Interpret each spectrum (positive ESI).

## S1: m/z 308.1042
308.104=92 [C17H14N3O3+ (precursor)]  280.112=6  267.095=15  266.092=87 [C15H12N3O2+ (C2H2O lost)]
265.085=31  264.080=8  237.086=5  236.081=9 [C14H10N3O+ (C3H4O2 lost)]
205.072=4  191.045=10 [C9H7N2O3+]  174.037=9  173.035=100 [C9H5N2O2+]
145.042=5  144.055=5 [C8H6N3+]  143.023=7  119.063=4
95.072=5  94.065=16 [C6H8N+]
Interpretation: C17H14N3O3+; most likely C17H13N3O3 as [M+H]+. No structure assigned. Class: Diazanaphthalenes. Retention 3.6 min.

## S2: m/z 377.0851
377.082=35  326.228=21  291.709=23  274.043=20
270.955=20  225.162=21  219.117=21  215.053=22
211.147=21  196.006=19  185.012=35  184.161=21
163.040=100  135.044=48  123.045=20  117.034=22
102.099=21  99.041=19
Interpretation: Ion formula C16H18NaO9+; adduct and structure open. This ion alone may not settle the call. Much of the strong signal is not assigned to this ion. Retention 3.0 min.

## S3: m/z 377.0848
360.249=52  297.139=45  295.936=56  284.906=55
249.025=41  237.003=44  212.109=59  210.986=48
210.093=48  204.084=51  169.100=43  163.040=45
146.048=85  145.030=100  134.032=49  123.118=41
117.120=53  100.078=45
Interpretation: Ion formula C16H18NaO9+; adduct and structure open. This ion alone may not settle the call. Much of the strong signal is not assigned to this ion. Retention 3.0 min.

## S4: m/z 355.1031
353.309=3  272.921=3  255.063=3  165.044=3
164.044=18  163.040=100 [C9H7O3+ caffeoyl acylium]  146.033=10  145.028=32 [C9H5O2+]
140.158=3  136.047=3  135.045=44 [C8H7O2+ (piece *C=Cc1ccc(O)c(O)c1)]  117.938=3
117.034=16 [C8H5O+]  111.049=3  107.048=7 [C7H7O+]  95.060=3
89.040=4 [C7H5+]  75.110=3
Interpretation: [M+H]+ of C16H18O9, probably Chlorogenic Acid, O=C(C=Cc1ccc(O)c(O)c1)OC1CC(O)(C(=O)O)CC(O)C1O. Retention 3.0 min.
Possible structures for C16H18O9 [M+H]+ (probability): Chlorogenic Acid, O=C(C=Cc1ccc(O)c(O)c1)OC1CC(O)(C(=O)O)CC(O)C1O (0.84) | Cryptochlorogenic acid, O=C(C=Cc1ccc(O)c(O)c1)OC1C(O)CC(O)(C(=O)O)CC1O (0.04) | other (0.12)

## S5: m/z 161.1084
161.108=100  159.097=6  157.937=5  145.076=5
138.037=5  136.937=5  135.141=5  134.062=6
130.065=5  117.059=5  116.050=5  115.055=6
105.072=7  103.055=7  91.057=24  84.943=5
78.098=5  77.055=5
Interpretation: Ion formula probably C10H13N2+. Retention 1.4 min.

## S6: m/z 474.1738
474.171=100 [C28H28NO4S+ (precursor)]  391.225=6  389.081=6 [C23H17O4S+ (C5H11N lost)]  362.064=6
345.053=7 [C21H13O3S+]  292.995=5  270.029=16  269.026=23 [C15H9O3S+]
242.033=8  197.066=9  193.766=6  170.049=6 [C4H12NO4S+]
148.066=6  147.043=14 [C9H7O2+]  113.113=6  112.113=83 [C7H14N+]
103.024=6  98.097=9 [C6H12N+]
Interpretation: [M+H]+ of C28H27NO4S; best candidate, uncertain: raloxifene, O=C(c1ccc(OCCN2CCCCC2)cc1)c1c(-c2ccc(O)cc2)sc2cc(O)ccc12. Retention 3.6 min.
Possible structures for C28H27NO4S [M+H]+ (probability): raloxifene, O=C(c1ccc(OCCN2CCCCC2)cc1)c1c(-c2ccc(O)cc2)sc2cc(O)ccc12 (0.58) | O=C(c1ccc(OCCN2CCCCC2)cc1)c1c(-c2ccc(O)cc2)sc2ccc(O)cc12 (0.06) | O=C(c1ccc(OCCN2CCCCC2)cc1)c1c(-c2ccc(O)cc2)sc2cccc(O)c12 (0.04) | other (0.32)

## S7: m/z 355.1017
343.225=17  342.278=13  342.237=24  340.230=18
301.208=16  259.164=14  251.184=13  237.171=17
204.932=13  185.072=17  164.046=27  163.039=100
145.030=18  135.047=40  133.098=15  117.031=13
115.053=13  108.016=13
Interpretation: [M+H]+ of C16H18O9; a weak lead is Chlorogenic Acid, O=C(C=Cc1ccc(O)c(O)c1)OC1CC(O)(C(=O)O)CC(O)C1O or something close to it. Much of the strong signal is not assigned to this ion. Retention 2.9 min.

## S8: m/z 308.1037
308.102=74 [C17H14N3O3+ (precursor)]  280.111=10  267.094=24  266.091=100 [C15H12N3O2+ (C2H2O lost)]
265.084=22  249.065=7 [C15H9N2O2+ (C2H5NO lost)]  208.089=8  207.089=9 [C14H11N2+]
181.085=11  174.037=9  173.035=94 [C9H5N2O2+]  172.966=7
145.056=9  145.033=10  119.061=11 [C7H7N2+]  94.067=21
90.914=7  60.980=7
Interpretation: C17H14N3O3+; most likely C17H13N3O3 as [M+H]+. No structure assigned. Class: Diazanaphthalenes. This scan alone may not settle the call. Retention 3.5 min.

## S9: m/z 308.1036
308.101=100 [C17H14N3O3+ (precursor)]  280.107=7 [C16H14N3O2+ (CO lost)]  267.098=11  266.091=86 [C15H12N3O2+ (C2H2O lost)]
265.085=20  264.079=11 [C15H10N3O2+ (C2H4O lost)]  221.074=6  207.080=9 [C15H11O+]
206.065=6  191.044=5 [C9H7N2O3+]  175.045=6  174.035=11
173.034=73 [C9H5N2O2+]  155.073=6  145.059=6  143.024=11
129.994=5  94.065=12 [C6H8N+]
Interpretation: C17H14N3O3+; most likely C17H13N3O3 as [M+H]+. No structure assigned. Retention 3.5 min.

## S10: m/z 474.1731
474.170=100 [C28H28NO4S+ (precursor)]  394.140=11 [C26H20NO3+ (C2H8OS lost)]  382.897=13  362.061=16
356.233=14  344.827=21  337.087=11  328.255=10
327.045=11 [C21H11O2S+]  272.858=11  270.036=22  269.027=15 [C15H9O3S+]
260.145=12  197.072=18  184.088=10  147.046=11 [C6H11O2S+]
112.112=48 [C7H14N+]  112.092=15
Interpretation: [M+H]+ of C28H27NO4S; best candidate, uncertain: raloxifene, O=C(c1ccc(OCCN2CCCCC2)cc1)c1c(-c2ccc(O)cc2)sc2cc(O)ccc12. Retention 3.5 min.
Possible structures for C28H27NO4S [M+H]+ (probability): raloxifene, O=C(c1ccc(OCCN2CCCCC2)cc1)c1c(-c2ccc(O)cc2)sc2cc(O)ccc12 (0.58) | other (0.42)

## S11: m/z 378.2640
378.264=100 [C22H36NO4+ (precursor)]  361.255=14  360.252=47 [C22H34NO3+ (H2O lost)]  342.244=3 [C22H32NO2+ (2 H2O lost)]
328.220=5  296.343=3  267.002=3  266.189=3 [C19H24N+]
247.153=4  242.198=3  224.154=3  209.134=4
209.096=5  175.881=3  171.113=3  167.096=3
147.121=4  110.100=6
Interpretation: Ion formula probably C22H36NO4+. Retention 2.8 min.

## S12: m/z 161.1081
161.107=100 [C10H13N2+ (precursor)]  133.077=10 [C8H9N2+ (C2H4 lost)]  132.083=7  116.048=9 [C8H6N+ (C2H7N lost)]
103.054=21 [C8H7+ (C2H6N2 lost)]  97.067=11  91.947=7  91.884=4
91.059=12  55.043=8
Interpretation: [M+H]+ of C10H12N2; best candidate, uncertain: tolazoline, c1ccc(CC2=NCCN2)cc1. This scan alone may not settle the call. Retention 1.2 min.
Possible structures for C10H12N2 [M+H]+ (probability): tolazoline, c1ccc(CC2=NCCN2)cc1 (0.61) | other (0.39)

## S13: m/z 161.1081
161.108=100 [C10H13N2+ (precursor)]  132.090=15  132.074=9  122.931=14
117.058=9  116.050=10 [C8H6N+ (C2H7N lost)]  106.066=11 [C7H8N+ (C3H5N lost)]  105.069=12 [C8H9+ (C2H4N2 lost)]
103.052=16 [C8H7+ (C2H6N2 lost)]  91.053=50 [C7H7+ (C3H6N2 lost)]
Interpretation: [M+H]+ of C10H12N2; best candidate, uncertain: tolazoline, c1ccc(CC2=NCCN2)cc1. Retention 1.2 min.
Possible structures for C10H12N2 [M+H]+ (probability): tolazoline, c1ccc(CC2=NCCN2)cc1 (0.66) | other (0.34)

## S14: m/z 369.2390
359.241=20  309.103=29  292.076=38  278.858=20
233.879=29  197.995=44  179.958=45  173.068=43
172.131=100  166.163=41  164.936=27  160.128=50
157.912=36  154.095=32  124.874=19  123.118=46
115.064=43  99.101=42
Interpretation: Ion formula C19H33N2O5+; adduct and structure open. This scan alone may not settle the call. Much of the strong signal is not assigned to this ion. Retention 3.6 min.

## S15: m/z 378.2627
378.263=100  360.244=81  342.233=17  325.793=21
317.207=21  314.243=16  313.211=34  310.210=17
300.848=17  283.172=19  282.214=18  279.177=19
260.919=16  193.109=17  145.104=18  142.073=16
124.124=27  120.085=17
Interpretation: Ion formula probably C22H36NO4+. This scan alone may not settle the call. Much of the strong signal is not assigned to this ion. Retention 2.8 min.

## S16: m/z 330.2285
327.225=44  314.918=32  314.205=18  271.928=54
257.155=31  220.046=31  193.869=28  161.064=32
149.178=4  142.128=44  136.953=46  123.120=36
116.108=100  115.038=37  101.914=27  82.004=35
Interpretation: Ion formula C17H32NO5+; adduct and structure open. This scan alone may not settle the call. Much of the strong signal is not assigned to this ion. Retention 3.2 min.

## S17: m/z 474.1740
474.173=100 [C28H28NO4S+ (precursor)]  470.063=6  449.047=5  362.061=7
361.802=6  361.050=8 [C21H13O4S+]  305.057=9  270.031=15
269.024=46  213.035=14 [C13H9OS+]  211.914=5  197.063=7 [C10H13O2S+]
154.017=6 [C3H8NO4S+]  147.042=21 [C9H7O2+]  113.116=14  112.113=75 [C7H14N+]
96.986=5  45.039=5
Interpretation: [M+H]+ of C28H27NO4S; best candidate, uncertain: raloxifene, O=C(c1ccc(OCCN2CCCCC2)cc1)c1c(-c2ccc(O)cc2)sc2cc(O)ccc12. Retention 3.7 min.
Possible structures for C28H27NO4S [M+H]+ (probability): raloxifene, O=C(c1ccc(OCCN2CCCCC2)cc1)c1c(-c2ccc(O)cc2)sc2cc(O)ccc12 (0.58) | CC(COc1ccc(C(=O)c2c(-c3ccc(O)cc3)sc3cc(O)ccc23)cc1)N1CCCC1 (0.06) | O=C(c1ccc(OCCN2CCCCC2)cc1)c1c(-c2ccc(O)cc2)sc2cccc(O)c12 (0.04) | other (0.32)

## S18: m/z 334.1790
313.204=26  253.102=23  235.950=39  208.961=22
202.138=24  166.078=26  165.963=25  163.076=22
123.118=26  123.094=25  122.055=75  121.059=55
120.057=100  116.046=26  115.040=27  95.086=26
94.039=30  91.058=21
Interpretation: Ion formula C20H25NNaO2+; adduct and structure open. This ion alone may not settle the call. Much of the strong signal is not assigned to this ion. Retention 3.2 min.

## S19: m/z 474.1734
474.171=100 [C28H28NO4S+ (precursor)]  444.075=10  439.349=10  410.075=10
389.074=10  362.063=12  287.033=11  270.028=9
269.028=48  254.037=12  227.023=10  197.070=13
196.951=14  176.079=15  161.099=12 [C8H17OS+]  154.155=12
112.114=46  62.917=12
Interpretation: [M+H]+ of C28H27NO4S; best candidate, uncertain: raloxifene, O=C(c1ccc(OCCN2CCCCC2)cc1)c1c(-c2ccc(O)cc2)sc2cc(O)ccc12. Retention 3.5 min.
Possible structures for C28H27NO4S [M+H]+ (probability): raloxifene, O=C(c1ccc(OCCN2CCCCC2)cc1)c1c(-c2ccc(O)cc2)sc2cc(O)ccc12 (0.58) | O=C(c1ccc(OCCN2CCCCC2)cc1)c1c(-c2ccc(O)cc2)sc2cccc(O)c12 (0.03) | O=C(c1ccc(OCCN2CCCCC2)cc1)c1c(O)ccc2cc(-c3ccc(O)cc3)sc12 (0.03) | other (0.36)

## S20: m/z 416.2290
303.083=19  271.017=21  228.125=21 [C11H18NO4+]  218.154=19 [C14H20NO+]
216.123=52 [C10H18NO4+]  202.101=50  193.008=20  159.926=19
159.066=89 [C7H11O4+]  145.050=100 [C6H9O4+]  139.814=21  124.121=21
123.140=20  123.115=36 [C9H15+]  115.040=36 [C5H7O3+]  102.092=53 [C5H12NO+]
101.026=28  99.046=92 [C5H7O2+]
Interpretation: C20H34NO8+; most likely C20H33NO8 as [M+H]+. No structure assigned. This scan alone may not settle the call. Retention 3.2 min.
Possible structures for C20H33NO8 [M+H]+ (probability): COC(=O)CCC(=O)OCCN1C(C)(C)CC(OC(=O)CCC(=O)O)CC1(C)C (in silico) (0.14) | other (0.86)

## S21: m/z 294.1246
294.124=38 [C17H16N3O2+ (precursor)]  278.099=17  277.097=53 [C17H13N2O2+ (NH3 lost)]  253.097=30 [C15H13N2O2+ (C2H3N lost)]
252.094=11  236.124=13  216.124=9  202.109=13
195.095=11  181.086=10  171.056=20 [C10H7N2O+]  169.097=10
161.042=10  160.041=100 [C9H6NO2+]  146.059=13 [C9H8NO+]  145.052=11
130.031=20  104.052=9
Interpretation: [M+H]+ of C17H15N3O2; best candidate, uncertain: CC1=NN=C(c2ccc(N)cc2)c2cc3c(cc2C1)OCO3. Retention 3.1 min.
Possible structures for C17H15N3O2 [M+H]+ (probability): CC1=NN=C(c2ccc(N)cc2)c2cc3c(cc2C1)OCO3 (0.58) | CC1=NN=C(c2cccc(N)c2)c2cc3c(cc2C1)OCO3 (0.03) | other (0.39)

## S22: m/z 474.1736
474.173=86 [C28H28NO4S+ (precursor)]  362.065=13  361.047=8  345.053=5
288.076=5  271.022=5  269.026=20  213.036=7 [C13H9OS+]
197.061=6  147.044=11 [C9H7O2+]  143.093=5  121.026=6
119.049=5 [C8H7O+]  114.112=8  113.114=16  112.114=100 [C7H14N+]
106.058=6  67.093=5
Interpretation: [M+H]+ of C28H27NO4S; best candidate, uncertain: raloxifene, O=C(c1ccc(OCCN2CCCCC2)cc1)c1c(-c2ccc(O)cc2)sc2cc(O)ccc12. Class: Organooxygen compounds. Retention 3.6 min.
Possible structures for C28H27NO4S [M+H]+ (probability): raloxifene, O=C(c1ccc(OCCN2CCCCC2)cc1)c1c(-c2ccc(O)cc2)sc2cc(O)ccc12 (0.58) | CC(COc1ccc(C(=O)c2c(-c3ccc(O)cc3)sc3cc(O)ccc23)cc1)N1CCCC1 (0.05) | other (0.37)

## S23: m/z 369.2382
333.076=23  311.231=23 [C17H31N2O3+ (C2H2O2 lost)]  292.893=22  281.186=24 [C15H25N2O3+ (C4H8O2 lost)]
277.921=23  261.923=20  216.989=28  184.129=30
172.133=100 [C9H18NO2+]  171.117=25 [C13H15+]  170.116=23 [C9H16NO2+]  161.023=29 [C9H5O3+]
152.101=24  148.900=20  99.097=20  98.111=26
98.095=21 [C6H12N+]  96.081=23 [C6H10N+]
Interpretation: [M+H]+ of C19H32N2O5; a weak lead is Perindopril, CCCC(NC(C)C(=O)N1C(C(=O)O)CC2CCCCC21)C(=O)OCC or something close to it. Retention 3.6 min.
Possible structures for C19H32N2O5 [M+H]+ (probability): Perindopril, CCCC(NC(C)C(=O)N1C(C(=O)O)CC2CCCCC21)C(=O)OCC (0.58) | other (0.42)

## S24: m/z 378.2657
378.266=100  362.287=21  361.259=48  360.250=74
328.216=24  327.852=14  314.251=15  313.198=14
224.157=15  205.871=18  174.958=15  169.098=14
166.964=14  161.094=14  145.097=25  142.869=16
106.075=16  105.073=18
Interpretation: Ion formula probably C22H36NO4+. Retention 2.8 min.

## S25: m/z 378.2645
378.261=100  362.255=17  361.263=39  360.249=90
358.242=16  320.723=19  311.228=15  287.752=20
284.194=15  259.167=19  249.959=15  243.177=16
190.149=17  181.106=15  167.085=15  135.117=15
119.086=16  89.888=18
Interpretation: Ion formula probably C22H36NO4+. Much of the strong signal is not assigned to this ion. Retention 2.8 min.

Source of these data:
Mass spectrometer: maXis
Study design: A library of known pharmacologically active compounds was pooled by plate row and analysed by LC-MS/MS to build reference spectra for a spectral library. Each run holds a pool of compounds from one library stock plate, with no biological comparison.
Dose: 10 µM
Run type: standard
Extract: methanol
Dataset: NIH Pharmacologically Active Library
